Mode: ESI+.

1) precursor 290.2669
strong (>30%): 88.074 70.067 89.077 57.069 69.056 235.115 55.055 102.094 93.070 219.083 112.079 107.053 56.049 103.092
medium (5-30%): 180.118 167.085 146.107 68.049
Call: Best ion formula, uncertain: C16H36NO3+. This scan alone may not settle the call. Much of the strong signal is not assigned to this ion. RT = 103 s

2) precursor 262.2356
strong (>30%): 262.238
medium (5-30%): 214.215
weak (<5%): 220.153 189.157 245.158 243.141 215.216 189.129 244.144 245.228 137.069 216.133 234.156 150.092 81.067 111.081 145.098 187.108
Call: Best ion formula, uncertain: C14H32NO3+. This scan alone may not settle the call. RT = 103 s

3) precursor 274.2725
strong (>30%): 57.070 [C4H9+] 88.078 70.065 [C4H8N+] 149.024
medium (5-30%): 58.066 [C3H8N+] 202.132 69.070 [C5H9+] 121.029 178.078 135.090 120.078 71.087 104.060 164.003 230.097 71.067 55.053 [C4H7+] 115.052
Call: C16H36NO2+; most likely C16H35NO2 as [M+H]+. No structure assigned. This scan alone may not settle the call. RT = 123 s.
Possible structures (probability): Lauryldiethanolamine, CCCCCCCCCCCCN(CCO)CCO as [M+H]+ (0.31); Palmitic acid, CCCCCCCCCCCCCCCC(=O)O as [M+NH4]+ (0.12); Methyl pentadecanoate, CCCCCCCCCCCCCCC(=O)OC as [M+NH4]+ (0.04); not listed (0.53)

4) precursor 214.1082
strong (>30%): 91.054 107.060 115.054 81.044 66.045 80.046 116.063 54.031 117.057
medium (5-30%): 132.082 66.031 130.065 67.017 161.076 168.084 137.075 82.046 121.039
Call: Low-mass fragments fit 91.054 C7H7+. RT = 106 s

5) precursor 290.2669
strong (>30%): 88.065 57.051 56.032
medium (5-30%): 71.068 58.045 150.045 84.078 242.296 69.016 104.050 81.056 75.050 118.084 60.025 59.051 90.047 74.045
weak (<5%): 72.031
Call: Ion formula C16H36NO3+; adduct and structure open. This scan alone may not settle the call. Much of the strong signal is not assigned to this ion. RT = 118 s

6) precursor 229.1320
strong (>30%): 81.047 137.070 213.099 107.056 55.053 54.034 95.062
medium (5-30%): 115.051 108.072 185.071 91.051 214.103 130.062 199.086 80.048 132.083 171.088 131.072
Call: Best ion formula, uncertain: C14H17N2O+. Much of the strong signal is not assigned to this ion. RT = 107 s

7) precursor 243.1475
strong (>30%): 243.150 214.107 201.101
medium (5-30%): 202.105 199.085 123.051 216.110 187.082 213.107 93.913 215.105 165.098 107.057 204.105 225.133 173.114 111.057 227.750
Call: Best ion formula, uncertain: C15H19N2O+. RT = 112 s

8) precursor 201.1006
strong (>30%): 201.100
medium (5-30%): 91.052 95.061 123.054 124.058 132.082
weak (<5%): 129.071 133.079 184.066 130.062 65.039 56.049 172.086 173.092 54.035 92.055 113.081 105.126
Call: Ion formula C12H13N2O+; adduct and structure open. This scan alone may not settle the call. RT = 110 s

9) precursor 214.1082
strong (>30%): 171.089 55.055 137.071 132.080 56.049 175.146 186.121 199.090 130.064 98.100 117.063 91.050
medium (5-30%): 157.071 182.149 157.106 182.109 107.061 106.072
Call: Low-mass fragments fit 56.049 C3H6N+, 55.055 C4H7+. RT = 108 s

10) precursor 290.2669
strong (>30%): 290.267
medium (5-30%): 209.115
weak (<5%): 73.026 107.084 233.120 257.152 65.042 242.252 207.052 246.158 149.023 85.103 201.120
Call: Ion formula C16H36NO3+; adduct and structure open. This scan alone may not settle the call. RT = 120 s

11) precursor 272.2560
strong (>30%): 57.069 [C4H9+] 70.065 [C4H8N+] 88.074 [C4H10NO+ (loss of C12H24O)]
medium (5-30%): 58.064 [C3H8N+] 56.048 [C3H6N+] 62.059 [C2H8NO+] 101.076 100.077 [C5H10NO+ (loss of C11H24O)] 58.051 71.084 [C5H11+] 86.058 72.080 [C4H10N+] 74.058 [C3H8NO+ (loss of C13H26O)]
weak (<5%): 60.048 71.060 72.042 159.107 172.084
Call: C16H34NO2+; most likely C16H33NO2 as [M+H]+. No structure assigned. This scan alone may not settle the call. RT = 121 s.
Possible structures for C16H33NO2 [M+H]+ (probability): delmopinol, CCCC(CCC)CCCC1COCCN1CCO (0.27); 3-dehydrohexadecasphinganine, CCCCCCCCCCCCCC(=O)C(N)CO (0.08); not listed (0.65)

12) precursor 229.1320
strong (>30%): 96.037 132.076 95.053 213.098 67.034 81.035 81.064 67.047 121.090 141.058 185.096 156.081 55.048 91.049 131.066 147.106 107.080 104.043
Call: Best ion formula, uncertain: C14H17N2O+. This scan alone may not settle the call. Much of the strong signal is not assigned to this ion. RT = 109 s

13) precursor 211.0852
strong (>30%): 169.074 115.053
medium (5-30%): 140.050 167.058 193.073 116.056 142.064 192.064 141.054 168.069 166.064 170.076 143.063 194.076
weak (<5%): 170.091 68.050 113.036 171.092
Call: Ion formula C13H11N2O+; adduct and structure open. This scan alone may not settle the call. Much of the strong signal is not assigned to this ion. RT = 116 s

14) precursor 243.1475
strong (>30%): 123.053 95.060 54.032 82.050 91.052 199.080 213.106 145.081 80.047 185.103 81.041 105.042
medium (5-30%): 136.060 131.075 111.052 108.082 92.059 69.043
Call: Best ion formula, uncertain: C15H19N2O+. This scan alone may not settle the call. Much of the strong signal is not assigned to this ion. RT = 112 s

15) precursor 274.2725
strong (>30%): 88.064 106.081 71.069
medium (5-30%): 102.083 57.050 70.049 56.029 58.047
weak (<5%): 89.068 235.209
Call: Ion formula C16H36NO2+; adduct and structure open. This scan alone may not settle the call. RT = 118 s

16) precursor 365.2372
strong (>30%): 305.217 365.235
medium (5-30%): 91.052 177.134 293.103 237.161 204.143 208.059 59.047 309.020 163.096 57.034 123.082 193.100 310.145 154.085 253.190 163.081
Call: Losses from the precursor: C2H4O2 to 305.217. Low-mass fragments fit 57.034 C3H5O+. RT = 101 s

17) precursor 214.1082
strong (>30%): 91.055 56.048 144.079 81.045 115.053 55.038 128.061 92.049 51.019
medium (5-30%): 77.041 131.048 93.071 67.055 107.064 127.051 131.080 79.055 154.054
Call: Low-mass fragments fit 93.071 C7H9+, 91.055 C7H7+, 79.055 C6H7+, 67.055 C5H7+, 56.048 C3H6N+. Tentative formulas, best first: C10H16NO4+ (55% of fragment height). RT = 108 s

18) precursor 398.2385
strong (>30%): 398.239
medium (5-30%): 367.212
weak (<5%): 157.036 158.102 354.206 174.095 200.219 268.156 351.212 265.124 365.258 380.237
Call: Ion formula C21H33N3NaO3+; adduct and structure open. This ion alone may not settle the call. RT = 126 s

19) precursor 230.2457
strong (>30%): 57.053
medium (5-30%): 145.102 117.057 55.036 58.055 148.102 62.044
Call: Best ion formula, uncertain: C14H32NO+. This scan alone may not settle the call. Much of the strong signal is not assigned to this ion. RT = 117 s

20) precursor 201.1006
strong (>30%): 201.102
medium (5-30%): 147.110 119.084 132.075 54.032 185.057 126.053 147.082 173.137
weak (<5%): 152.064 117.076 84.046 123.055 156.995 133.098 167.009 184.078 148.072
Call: Best ion formula, uncertain: C12H13N2O+. This scan alone may not settle the call. RT = 112 s

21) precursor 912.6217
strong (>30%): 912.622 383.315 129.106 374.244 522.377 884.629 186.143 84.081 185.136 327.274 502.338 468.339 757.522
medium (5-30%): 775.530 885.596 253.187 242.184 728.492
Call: Losses from the precursor: CO to 884.629. Low-mass fragments fit 84.081 C5H10N+. RT = 123 s

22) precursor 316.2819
strong (>30%): 316.283 [C18H38NO3+ precursor]
medium (5-30%): 87.043 [C4H7O2+] 219.176
weak (<5%): 55.053 [C4H7+] 268.162 205.145 171.116 151.111 [C10H15O+ (loss of C8H23NO2)] 57.068 [C4H9+] 72.084 129.104
Call: Ion formula C18H38NO3+; adduct and structure open. This scan alone may not settle the call. RT = 127 s

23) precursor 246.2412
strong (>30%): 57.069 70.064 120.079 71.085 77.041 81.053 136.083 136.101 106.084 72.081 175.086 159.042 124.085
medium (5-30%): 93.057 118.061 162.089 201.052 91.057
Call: Best ion formula, uncertain: C14H32NO2+. Much of the strong signal is not assigned to this ion. RT = 102 s

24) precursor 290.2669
strong (>30%): 290.269 [C16H36NO3+ precursor] 228.230 [C14H30NO+ (loss of C2H6O2)]
medium (5-30%): 88.078 229.242 57.071 [C4H9+] 102.098 278.087 246.049 75.044 [C3H7O2+] 103.094 82.060 265.147 272.246 220.006 282.086
weak (<5%): 242.187 275.137
Call: C16H36NO3+; most likely C16H35NO3 as [M+H]+. No structure assigned. This scan alone may not settle the call. RT = 103 s.
Possible structures for C16H32O3 [M+NH4]+ (probability): 16-hydroxypalmitic acid, O=C(O)CCCCCCCCCCCCCCCO (0.17); not listed (0.83)

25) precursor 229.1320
strong (>30%): 229.133 [C14H17N2O+ precursor] 214.111 159.091 [C10H11N2+ (loss of C4H6O)] 91.055 [C7H7+ (loss of C7H10N2O)]
medium (5-30%): 95.060 [C5H7N2+ (loss of C9H10O)] 108.043 [C6H6NO+ (loss of C8H11N)] 154.071 83.049 [C5H7O+ (loss of C9H10N2)] 122.065 97.040 [C4H5N2O+ (loss of C10H12)] 215.110 173.113 120.082 151.090 81.042 145.105 185.099 132.082
Call: Best ion formula, uncertain: C14H17N2O+. RT = 107 s.
Possible structures for C14H16N2O [M+H]+ (probability): 7-methoxy-1,2,3,4-tetrahydroacridin-9-amine, COc1ccc2nc3c(c(N)c2c1)CCCC3 (0.15); Aureusimine B, CC(C)c1ncc(Cc2ccccc2)[nH]c1=O (0.05); 2-cyclopropyl-4-methoxy-6,7-dimethylquinazoline, COc1nc(C2CC2)nc2cc(C)c(C)cc12 (0.04); not listed (0.76)

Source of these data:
Source: Antarctic bacteria
MS platform: Agilent QTOF
Treatment: untreated control
Medium: R2YE
Project: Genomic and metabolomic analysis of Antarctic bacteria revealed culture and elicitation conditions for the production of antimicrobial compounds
